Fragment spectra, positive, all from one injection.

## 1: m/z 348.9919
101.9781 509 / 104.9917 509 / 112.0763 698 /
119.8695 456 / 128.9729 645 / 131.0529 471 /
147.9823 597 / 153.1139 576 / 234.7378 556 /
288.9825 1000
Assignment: Reads as inorganic or metal-containing ion. (p = 0.65). Eluted at 5303 s.

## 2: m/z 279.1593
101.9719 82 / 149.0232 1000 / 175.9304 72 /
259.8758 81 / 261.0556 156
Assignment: Ion C16H23O4+, likely [M+H]+ of C16H22O4; structure open. Class: Benzene and substituted derivatives. (p = 0.78). Eluted at 5257 s.
Structure candidates for C16H22O4 [M+H]+, most likely first: Octyl hydrogen phthalate, CCCCCCCCOC(=O)c1ccccc1C(=O)O, p=28%; Diisobutyl phthalate, CC(C)COC(=O)c1ccccc1C(=O)OCC(C)C, p=5%; Dibutyl phthalate, CCCCOC(=O)c1ccccc1C(=O)OCCCC, p=5%; something else, p=62%
Annotated peaks: 149.0232: C8H5O3+

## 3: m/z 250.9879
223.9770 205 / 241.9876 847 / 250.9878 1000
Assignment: Reads as inorganic or metal-containing ion. (p = 0.80). Eluted at 5356 s.

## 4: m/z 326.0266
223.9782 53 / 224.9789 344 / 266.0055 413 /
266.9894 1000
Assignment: Mass differences fit C2H4O2 to 266.0055. Ranked ion formulas (unconfirmed): C14H7F3NO5+, score 0.33. Eluted at 5394 s.

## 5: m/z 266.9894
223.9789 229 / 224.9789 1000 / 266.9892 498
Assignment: Reads as inorganic or metal-containing ion. (p = 0.80). Eluted at 5318 s.

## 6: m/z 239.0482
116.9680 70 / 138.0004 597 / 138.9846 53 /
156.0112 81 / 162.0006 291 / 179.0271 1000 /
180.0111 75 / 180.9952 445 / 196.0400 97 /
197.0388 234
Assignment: Mass differences fit C2H2O to 197.0388, C2H4O2 to 179.0271. Ranked ion formulas (unconfirmed): C10H11N2O3S+, score 0.76. The first would be C10H10N2O3S as [M+H]+. Under C10H11N2O3S+: peaks explained: 180.9952 C8H5O3S+, 180.0111 C8H6NO2S+, 179.0271 C8H7N2OS+, 156.0112 C6H6NO2S+, 138.0004 C6H4NOS+. Eluted at 5397 s.

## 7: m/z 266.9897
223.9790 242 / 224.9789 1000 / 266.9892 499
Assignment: Reads as inorganic or metal-containing ion. (p = 0.80). Eluted at 5381 s.

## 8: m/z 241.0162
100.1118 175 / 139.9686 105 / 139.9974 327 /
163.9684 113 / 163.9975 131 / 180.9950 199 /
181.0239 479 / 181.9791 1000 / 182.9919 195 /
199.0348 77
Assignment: Reads as calcium adduct ion (CaC4H13N2O5S+). (p = 0.69). Eluted at 5316 s.

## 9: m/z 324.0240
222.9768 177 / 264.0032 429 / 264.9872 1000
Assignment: Mass differences fit C2H4O2 to 264.0032. Ranked ion formulas (unconfirmed): C11H12NNaO7P+, score 0.50; C6H16NO10P2+, score 0.17. Eluted at 5285 s.

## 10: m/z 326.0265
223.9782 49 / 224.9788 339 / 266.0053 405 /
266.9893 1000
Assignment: Mass differences fit C2H4O2 to 266.0053. Ranked ion formulas (unconfirmed): C12H12N3O4S2+, score 0.73; C14H7F3NO5+, score 0.26. The first would be C12H11N3O4S2 as [M+H]+. Under C12H12N3O4S2+: assigned ions: 266.9893 C10H7N2O3S2+, 266.0053 C10H8N3O2S2+, 224.9788 C8H5N2O2S2+. Eluted at 5269 s.

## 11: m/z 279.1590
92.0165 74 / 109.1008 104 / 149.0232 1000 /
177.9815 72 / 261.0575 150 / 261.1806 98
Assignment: Ion C16H23O4+, likely [M+H]+ of C16H22O4; structure open. Class: Benzene and substituted derivatives. (p = 0.96). Eluted at 5320 s.
Structure candidates for C16H22O4 [M+H]+, most likely first: Dibutyl phthalate, CCCCOC(=O)c1ccccc1C(=O)OCCCC, p=30%; Diisobutyl phthalate, CC(C)COC(=O)c1ccccc1C(=O)OCC(C)C, p=7%; MEHP, CCCCC(CC)COC(=O)c1ccccc1C(=O)O, p=5%; something else, p=58%
Annotated peaks: 109.1008: C8H13+; 149.0232: C8H5O3+

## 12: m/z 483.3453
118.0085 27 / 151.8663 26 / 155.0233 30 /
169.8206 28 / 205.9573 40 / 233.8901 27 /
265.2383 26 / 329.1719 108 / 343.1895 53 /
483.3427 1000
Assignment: Best ion formula, uncertain: C29H48NaO4+. Another ion of the same compound would help confirm this. Eluted at 5368 s.

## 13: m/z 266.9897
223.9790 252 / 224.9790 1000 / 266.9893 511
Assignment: Reads as inorganic or metal-containing ion. (p = 0.80). Eluted at 5255 s.

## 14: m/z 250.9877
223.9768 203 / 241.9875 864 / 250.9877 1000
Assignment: Reads as inorganic or metal-containing ion. (p = 0.80). Eluted at 5293 s.

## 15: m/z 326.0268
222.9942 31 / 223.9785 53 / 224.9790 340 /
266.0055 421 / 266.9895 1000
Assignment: Mass differences fit C2H4O2 to 266.0055. Ranked ion formulas (unconfirmed): C14H7F3NO5+, score 0.32. Eluted at 5331 s.

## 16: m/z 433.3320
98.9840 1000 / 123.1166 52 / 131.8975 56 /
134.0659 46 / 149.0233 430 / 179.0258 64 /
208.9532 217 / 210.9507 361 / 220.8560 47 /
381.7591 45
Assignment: Best ion formula, uncertain: C27H45O4+. Much of the strong signal is not assigned to this ion. Eluted at 5388 s.

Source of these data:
Organism or sample type: Homo sapiens
Mass spectrometer: LTQ Orbitrap Velos
Study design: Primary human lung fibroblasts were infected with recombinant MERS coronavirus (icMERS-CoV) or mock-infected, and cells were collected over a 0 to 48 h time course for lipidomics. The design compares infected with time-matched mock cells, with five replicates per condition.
Preparation in this study: MPLEx chloroform/methanol extraction of cells; lipid (organic) phase dried and analysed by LC-MS/MS on an LTQ Orbitrap Velos, HSS T3 column, positive mode.
Sample: time: 0 h; treatment: icMERS-CoV infection; method: lipidomics LC-MS/MS, positive mode, HSS T3, LTQ Orbitrap Velos; material: primary lung fibroblasts
Project: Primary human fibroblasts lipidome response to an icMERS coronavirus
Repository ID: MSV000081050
